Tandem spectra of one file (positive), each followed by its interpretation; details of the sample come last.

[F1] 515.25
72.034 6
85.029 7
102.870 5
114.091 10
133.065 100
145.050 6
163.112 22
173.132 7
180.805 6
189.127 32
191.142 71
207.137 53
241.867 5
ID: By mass alone: 173.132 C13H17+, 163.112 C11H15O+, 114.091 C6H12NO+, 85.029 C4H5O2+. No formula scored well. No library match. Observed at 130 s.

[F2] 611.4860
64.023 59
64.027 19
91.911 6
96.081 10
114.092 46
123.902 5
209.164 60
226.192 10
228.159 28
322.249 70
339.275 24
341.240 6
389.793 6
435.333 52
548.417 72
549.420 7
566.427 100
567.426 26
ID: By mass alone: 114.092 C6H12NO+, 96.081 C6H10N+. No formula scored well. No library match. Observed at 129 s.

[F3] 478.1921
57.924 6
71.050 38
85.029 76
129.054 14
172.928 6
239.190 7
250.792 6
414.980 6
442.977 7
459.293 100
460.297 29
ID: By mass alone: 85.029 C4H5O2+, 71.050 C4H7O+. No formula scored well. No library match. Observed at 107 s.

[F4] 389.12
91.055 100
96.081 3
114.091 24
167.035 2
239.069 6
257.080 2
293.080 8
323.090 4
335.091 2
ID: By mass alone: 114.091 C6H12NO+, 91.055 C7H7+. Possible markers: 91.055 (benzyl or tropylium). No formula scored well. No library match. Observed at 143 s.

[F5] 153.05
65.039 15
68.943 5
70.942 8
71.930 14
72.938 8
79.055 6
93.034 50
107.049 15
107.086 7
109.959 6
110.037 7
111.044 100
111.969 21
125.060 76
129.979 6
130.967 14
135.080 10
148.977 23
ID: By mass alone: 79.055 C6H7+, 65.039 C5H5+. No formula scored well. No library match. Observed at 114 s.

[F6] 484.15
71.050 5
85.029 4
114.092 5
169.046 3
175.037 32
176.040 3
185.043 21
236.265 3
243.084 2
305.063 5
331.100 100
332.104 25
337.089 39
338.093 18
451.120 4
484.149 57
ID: Ion C20H28NaO12+, likely [M+Na]+ of C20H28O12; structure open. The selected precursor is its M+1 isotope peak. Estimated probability 0.86. Observed at 106 s.

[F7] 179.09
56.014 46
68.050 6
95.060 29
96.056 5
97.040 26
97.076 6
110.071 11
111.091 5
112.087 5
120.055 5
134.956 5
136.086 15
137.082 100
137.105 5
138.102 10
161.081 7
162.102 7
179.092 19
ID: By mass alone: 161.081 C7H13O4+, 112.087 C5H10N3+, 111.091 C6H11N2+, 110.071 C5H8N3+, 97.076 C5H9N2+, 97.040 C4H5N2O+, 95.060 C5H7N2+, 68.050 C4H6N+, 56.014 C2H2NO+. No formula scored well. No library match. Observed at 49 s.

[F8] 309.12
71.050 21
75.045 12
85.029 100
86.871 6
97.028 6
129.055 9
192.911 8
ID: By mass alone: 129.055 C6H9O3+, 85.029 C4H5O2+, 75.045 C3H7O2+, 71.050 C4H7O+. No formula scored well. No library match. Observed at 107 s.

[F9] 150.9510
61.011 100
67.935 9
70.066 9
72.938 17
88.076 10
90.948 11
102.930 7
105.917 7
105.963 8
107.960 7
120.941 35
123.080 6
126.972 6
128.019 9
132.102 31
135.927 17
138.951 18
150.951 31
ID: No formula scored well. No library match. Observed at 106 s.

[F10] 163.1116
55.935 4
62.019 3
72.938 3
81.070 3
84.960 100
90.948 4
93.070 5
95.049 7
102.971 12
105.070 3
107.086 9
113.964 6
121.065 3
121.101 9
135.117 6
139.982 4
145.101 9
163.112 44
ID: By mass alone: 107.086 C8H11+, 95.049 C6H7O+, 93.070 C7H9+. No formula scored well. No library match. Observed at 116 s.

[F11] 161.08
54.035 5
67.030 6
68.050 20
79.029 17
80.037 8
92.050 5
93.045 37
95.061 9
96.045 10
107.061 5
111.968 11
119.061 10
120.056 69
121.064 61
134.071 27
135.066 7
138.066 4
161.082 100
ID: By mass alone: 107.061 C6H7N2+, 96.045 C5H6NO+, 95.061 C5H7N2+, 93.045 C5H5N2+, 92.050 C6H6N+, 79.029 C4H3N2+, 68.050 C4H6N+, 67.030 C3H3N2+, 54.035 C3H4N+. No formula scored well. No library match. Observed at 50 s.

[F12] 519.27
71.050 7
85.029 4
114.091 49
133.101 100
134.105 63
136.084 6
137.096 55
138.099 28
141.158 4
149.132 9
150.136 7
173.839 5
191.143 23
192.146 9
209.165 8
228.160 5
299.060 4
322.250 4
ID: Ion formula probably C25H41O11+. The selected precursor is its M+2 isotope peak. Estimated probability 0.58. Observed at 133 s.

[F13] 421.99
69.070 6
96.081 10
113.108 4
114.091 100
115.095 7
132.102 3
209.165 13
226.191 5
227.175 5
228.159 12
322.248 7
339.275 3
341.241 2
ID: By mass alone: 114.091 C6H12NO+, 96.081 C6H10N+, 69.070 C5H9+. No formula scored well. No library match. Observed at 148 s.

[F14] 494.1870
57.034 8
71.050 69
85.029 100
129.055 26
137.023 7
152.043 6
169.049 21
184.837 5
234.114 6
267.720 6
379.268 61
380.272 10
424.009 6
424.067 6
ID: By mass alone: 129.055 C6H9O3+, 85.029 C4H5O2+, 71.050 C4H7O+, 57.034 C3H5O+. No formula scored well. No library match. Observed at 103 s.

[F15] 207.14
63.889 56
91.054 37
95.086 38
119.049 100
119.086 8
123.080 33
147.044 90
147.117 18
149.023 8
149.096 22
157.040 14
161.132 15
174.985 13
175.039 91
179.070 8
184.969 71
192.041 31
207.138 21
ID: By mass alone: 149.096 C10H13O+, 119.086 C9H11+, 95.086 C7H11+, 91.054 C7H7+. Possible markers: 91.054 (benzyl or tropylium). No formula scored well. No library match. Observed at 123 s.

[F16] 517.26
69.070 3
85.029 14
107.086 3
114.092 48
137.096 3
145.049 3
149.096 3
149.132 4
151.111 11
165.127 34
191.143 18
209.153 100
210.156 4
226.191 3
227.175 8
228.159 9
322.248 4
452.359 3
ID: By mass alone: 165.127 C11H17O+, 114.092 C6H12NO+, 85.029 C4H5O2+. No formula scored well. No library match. Observed at 130 s.

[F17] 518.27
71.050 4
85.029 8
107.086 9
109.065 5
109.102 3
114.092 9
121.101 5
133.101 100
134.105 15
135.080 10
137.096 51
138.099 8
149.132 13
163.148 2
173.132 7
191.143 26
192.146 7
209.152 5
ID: Ion formula probably C25H41O11+. The selected precursor is its M+1 isotope peak. Estimated probability 0.63. Observed at 132 s.

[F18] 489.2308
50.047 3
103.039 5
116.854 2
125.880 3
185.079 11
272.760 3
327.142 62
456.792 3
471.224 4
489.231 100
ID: By mass alone: 103.039 C4H7O3+. No formula scored well. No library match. Observed at 111 s.

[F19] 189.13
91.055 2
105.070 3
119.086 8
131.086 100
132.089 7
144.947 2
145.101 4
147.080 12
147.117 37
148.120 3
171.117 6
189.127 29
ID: No formula scored well. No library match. Observed at 133 s.

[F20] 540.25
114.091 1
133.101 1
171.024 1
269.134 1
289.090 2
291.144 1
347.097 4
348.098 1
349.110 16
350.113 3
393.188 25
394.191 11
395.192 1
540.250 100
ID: Ion formula probably C25H40NaO11+. The selected precursor is its M+1 isotope peak. Estimated probability 0.78. Observed at 132 s.

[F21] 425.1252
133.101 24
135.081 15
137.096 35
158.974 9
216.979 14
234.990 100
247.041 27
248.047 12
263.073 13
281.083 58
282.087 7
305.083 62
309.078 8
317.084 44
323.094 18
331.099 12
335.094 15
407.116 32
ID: By mass alone: 137.096 C9H13O+, 135.081 C9H11O+. No formula scored well. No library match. Observed at 132 s.

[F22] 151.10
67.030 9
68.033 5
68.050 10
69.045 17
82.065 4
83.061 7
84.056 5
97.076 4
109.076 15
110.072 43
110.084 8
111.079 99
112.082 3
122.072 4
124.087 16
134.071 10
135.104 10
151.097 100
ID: By mass alone: 110.072 C5H8N3+, 109.076 C6H9N2+, 84.056 C3H6N3+, 83.061 C4H7N2+, 69.045 C3H5N2+, 68.050 C4H6N+, 67.030 C3H3N2+. Possible markers: 110.072 (histidine immonium). No formula scored well. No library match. Observed at 49 s.

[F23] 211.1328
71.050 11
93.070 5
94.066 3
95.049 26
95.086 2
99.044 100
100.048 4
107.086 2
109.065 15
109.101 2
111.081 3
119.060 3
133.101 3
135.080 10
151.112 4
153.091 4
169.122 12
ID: By mass alone: 169.122 C10H17O2+, 135.080 C9H11O+, 109.065 C7H9O+, 99.044 C5H7O2+, 95.049 C6H7O+, 93.070 C7H9+, 71.050 C4H7O+. No formula scored well. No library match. Observed at 99 s.

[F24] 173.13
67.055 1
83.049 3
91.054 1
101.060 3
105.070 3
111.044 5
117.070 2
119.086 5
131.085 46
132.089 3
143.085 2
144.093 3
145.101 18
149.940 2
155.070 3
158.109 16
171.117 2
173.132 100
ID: By mass alone: 101.060 C5H9O2+, 83.049 C5H7O+. No formula scored well. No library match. Observed at 126 s.

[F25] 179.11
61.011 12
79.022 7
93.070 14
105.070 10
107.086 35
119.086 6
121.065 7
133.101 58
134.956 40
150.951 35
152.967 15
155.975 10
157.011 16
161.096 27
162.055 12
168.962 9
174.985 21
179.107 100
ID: No formula scored well. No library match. Observed at 139 s.

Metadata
Organism: Euphorbiaceae
Instrument: Q-Exactive Plus
Study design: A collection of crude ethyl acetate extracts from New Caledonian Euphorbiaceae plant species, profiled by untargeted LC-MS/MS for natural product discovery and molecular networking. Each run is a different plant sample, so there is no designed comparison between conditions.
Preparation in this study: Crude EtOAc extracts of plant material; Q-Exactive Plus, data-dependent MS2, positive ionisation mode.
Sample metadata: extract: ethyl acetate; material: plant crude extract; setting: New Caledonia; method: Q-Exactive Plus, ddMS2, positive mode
Title: New Caledonian Euphorbiaceae part1
Repository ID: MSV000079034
